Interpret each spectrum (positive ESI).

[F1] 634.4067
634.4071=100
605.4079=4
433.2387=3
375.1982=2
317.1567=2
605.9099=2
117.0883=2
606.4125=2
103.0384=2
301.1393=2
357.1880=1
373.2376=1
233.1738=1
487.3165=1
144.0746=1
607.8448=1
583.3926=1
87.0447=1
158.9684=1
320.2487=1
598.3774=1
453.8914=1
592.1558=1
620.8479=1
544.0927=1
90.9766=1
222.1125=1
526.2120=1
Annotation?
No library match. Formula: undetermined. Small ions: 103.0384 C4H7O3+, 87.0447 C4H7O2+. Eluted at 7.9 min.

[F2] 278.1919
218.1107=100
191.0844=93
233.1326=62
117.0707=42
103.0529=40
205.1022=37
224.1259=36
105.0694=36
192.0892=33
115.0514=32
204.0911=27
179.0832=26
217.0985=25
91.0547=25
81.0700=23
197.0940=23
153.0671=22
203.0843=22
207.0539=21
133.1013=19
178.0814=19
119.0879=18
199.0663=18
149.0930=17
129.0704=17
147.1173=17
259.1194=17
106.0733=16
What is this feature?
Composition C20H24N+; not identified further. A better scan would help confirm this. Much of the strong signal is not assigned to this ion. Eluted at 5.9 min.

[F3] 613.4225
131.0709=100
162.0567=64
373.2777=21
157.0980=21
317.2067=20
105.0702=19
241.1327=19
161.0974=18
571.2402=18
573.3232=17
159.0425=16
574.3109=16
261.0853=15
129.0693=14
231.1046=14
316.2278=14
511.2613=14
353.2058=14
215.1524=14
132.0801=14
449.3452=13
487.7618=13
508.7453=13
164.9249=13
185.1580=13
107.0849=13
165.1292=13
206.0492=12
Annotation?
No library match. Formula: undetermined. Small ions: 131.0709 C6H11O3+, 129.0693 C10H9+, 105.0702 C8H9+. Eluted at 5.7 min.

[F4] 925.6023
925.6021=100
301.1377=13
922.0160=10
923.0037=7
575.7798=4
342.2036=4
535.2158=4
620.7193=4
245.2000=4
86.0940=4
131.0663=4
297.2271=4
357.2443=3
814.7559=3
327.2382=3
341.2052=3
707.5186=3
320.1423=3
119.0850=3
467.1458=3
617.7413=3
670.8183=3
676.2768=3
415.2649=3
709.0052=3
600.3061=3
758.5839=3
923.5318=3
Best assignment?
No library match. Formula: undetermined. Small ions: 119.0850 C9H11+. Eluted at 7.1 min.

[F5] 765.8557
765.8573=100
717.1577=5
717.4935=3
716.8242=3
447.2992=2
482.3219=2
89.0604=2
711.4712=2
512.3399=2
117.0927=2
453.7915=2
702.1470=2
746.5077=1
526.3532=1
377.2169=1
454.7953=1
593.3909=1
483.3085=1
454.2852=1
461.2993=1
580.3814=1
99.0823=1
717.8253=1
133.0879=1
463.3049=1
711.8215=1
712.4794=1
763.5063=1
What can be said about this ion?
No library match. Formula: undetermined. Losses from the precursor: 3 H2O to 711.8215. Small ions: 89.0604 C4H9O2+. Commonly read as 89.0604 (polyethylene glycol unit), though other structures fit. Eluted at 10.1 min.

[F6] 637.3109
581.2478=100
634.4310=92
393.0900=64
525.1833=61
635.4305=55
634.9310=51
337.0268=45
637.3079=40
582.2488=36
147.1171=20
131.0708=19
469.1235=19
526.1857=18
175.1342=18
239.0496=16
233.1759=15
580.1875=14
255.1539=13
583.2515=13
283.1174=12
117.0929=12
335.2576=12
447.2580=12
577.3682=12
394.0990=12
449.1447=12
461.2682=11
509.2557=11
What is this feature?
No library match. Formula: undetermined. Losses from the precursor: C4H8 to 581.2478. Small ions: 147.1171 C11H15+, 131.0708 C6H11O3+. Eluted at 8.3 min.

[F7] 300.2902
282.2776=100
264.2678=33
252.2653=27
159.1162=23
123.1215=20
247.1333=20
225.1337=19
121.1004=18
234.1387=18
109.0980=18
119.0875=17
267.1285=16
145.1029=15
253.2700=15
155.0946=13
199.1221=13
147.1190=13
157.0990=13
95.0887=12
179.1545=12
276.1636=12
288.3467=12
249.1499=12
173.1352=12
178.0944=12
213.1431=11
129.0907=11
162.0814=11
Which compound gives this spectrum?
Assigned ions: 282.2776 C18H36NO+, 264.2678 C18H34N+, 129.0907 C7H13O2+, 121.1004 C9H13+. Composition C18H38NO2+; not identified further. Much of the strong signal is not assigned to this ion. Eluted at 6.1 min.

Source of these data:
Species: Mus musculus
Acquired on: maXis
Study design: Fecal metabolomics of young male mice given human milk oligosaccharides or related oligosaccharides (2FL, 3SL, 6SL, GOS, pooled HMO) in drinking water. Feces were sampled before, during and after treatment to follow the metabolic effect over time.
Run details: material: feces; treatment: drinking water only (control); time: d2 before treamtent; treatment stage: Pre-treatment; method: C18 reverse phase, positive ESI LC-MS/MS
